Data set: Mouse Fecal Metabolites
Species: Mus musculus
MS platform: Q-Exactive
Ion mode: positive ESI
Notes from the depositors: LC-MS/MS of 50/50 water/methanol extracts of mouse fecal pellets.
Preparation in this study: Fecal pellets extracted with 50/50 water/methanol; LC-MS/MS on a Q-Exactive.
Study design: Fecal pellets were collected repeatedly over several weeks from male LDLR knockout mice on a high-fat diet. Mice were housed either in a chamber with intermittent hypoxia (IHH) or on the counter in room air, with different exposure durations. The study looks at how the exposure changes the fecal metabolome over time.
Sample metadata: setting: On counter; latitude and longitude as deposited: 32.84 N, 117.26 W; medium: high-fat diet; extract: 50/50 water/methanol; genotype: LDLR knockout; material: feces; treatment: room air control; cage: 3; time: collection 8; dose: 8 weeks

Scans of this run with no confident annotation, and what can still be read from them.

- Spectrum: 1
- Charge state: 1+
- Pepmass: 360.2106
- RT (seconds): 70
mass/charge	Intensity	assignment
70.0653	4.2	C4H8N+
72.0810	11.4	C4H10N+
74.0602	20.0	C3H8NO+
84.0444	5.9	C4H6NO+
84.0815	4.2	C5H10N+
86.0964	100.0	C5H12N+
87.1006	5.9
116.0705	4.0
119.0815	6.2	C4H11N2O2+
132.1020	10.6	C6H14NO2+
140.0706	6.1	C7H10NO2+
147.1127	5.2	C6H15N2O2+
164.1070	4.7	C10H14NO+
185.0948	4.5
185.1648	9.6	C10H21N2O+
187.1440	4.0
199.1806	27.8	C11H23N2O+
200.1281	11.2	C10H18NO3+
200.1840	4.5
203.1028	10.2	C8H15N2O4+
215.1393	5.3	C10H19N2O3+
227.1752	7.8	C12H23N2O2+
230.1134	5.2	C9H16N3O4+
231.0969	9.0	C9H15N2O5+
233.1489	6.8	C10H21N2O4+
307.1642	10.3	C16H23N2O4+ (2 H2O + NH3 lost)
325.1750	6.6	C16H25N2O5+ (H2O + NH3 lost)
343.1937	3.8
END
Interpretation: [M+H]+ of C16H29N3O6; a weak lead is Leu-Asp-Ile, CCC(C)C(NC(=O)C(CC(=O)O)NC(=O)C(N)CC(C)C)C(=O)O or something close to it.

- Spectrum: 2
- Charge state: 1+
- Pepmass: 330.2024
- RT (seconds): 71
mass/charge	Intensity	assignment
70.0653	52.3	C4H8N+
72.0810	41.9	C4H10N+
84.0443	4.9	C4H6NO+
86.0964	100.0	C5H12N+
89.0710	5.7	C3H9N2O+
102.0549	14.1	C4H8NO2+
116.0706	17.9	C5H10NO2+
132.1020	15.7	C6H14NO2+
155.0814	12.4	C7H11N2O2+
173.0920	32.7	C7H13N2O3+
183.1492	8.4	C10H19N2O+
185.1649	15.3	C10H21N2O+
186.1236	7.5	C8H16N3O2+
187.1081	10.1	C8H15N2O3+
199.1078	5.6	C9H15N2O3+
199.1806	21.9	C11H23N2O+
200.1061	5.5	C13H14NO+
201.0871	21.5	C8H13N2O4+
211.1442	7.5	C11H19N2O2+
213.1601	6.6	C11H21N2O2+
214.1185	9.1	C9H16N3O3+
215.1026	4.8	C9H15N2O4+
217.1181	47.6	C9H17N2O4+
218.1216	5.5
227.1752	6.4	C12H23N2O2+
229.1541	6.5	C11H21N2O3+
243.1376	5.3
330.2018	10.4	C15H28N3O5+ (precursor)
END
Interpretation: Ion C15H28N3O5+, likely [M+H]+ of C15H27N3O5; structure open.

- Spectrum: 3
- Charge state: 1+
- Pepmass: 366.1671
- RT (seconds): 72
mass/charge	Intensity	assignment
60.0448	14.8	C2H6NO+
70.0654	12.3	C4H8N+
72.0810	21.3	C4H10N+
84.0453	9.4	C4H6NO+
84.0816	9.8	C5H10N+
86.0601	12.2	C4H8NO+
86.0965	33.3	C5H12N+
110.0713	21.4	C5H8N3+
116.0706	19.6	C5H10NO2+
120.0808	100.0	C8H10N+
129.1021	15.1	C6H13N2O+
130.0880	8.5
132.1035	9.0
136.0759	11.8	C8H10NO+
148.0605	19.8	C5H10NO4+
156.0793	35.0
159.1150	16.2
188.0708	15.5	C11H10NO2+
191.1208	45.8
219.1143	14.1	C12H15N2O2+
221.1288	14.9	C12H17N2O2+
223.1080	15.8	C11H15N2O3+
223.1550	15.3
229.0968	22.0	C13H13N2O2+
245.1487	10.3	C11H21N2O4+
251.1535	9.7
332.1114	10.6
349.1398	13.9	C17H21N2O6+ (NH3 lost)
END
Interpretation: Tentative composition C17H24N3O6+. A better scan would help confirm this.
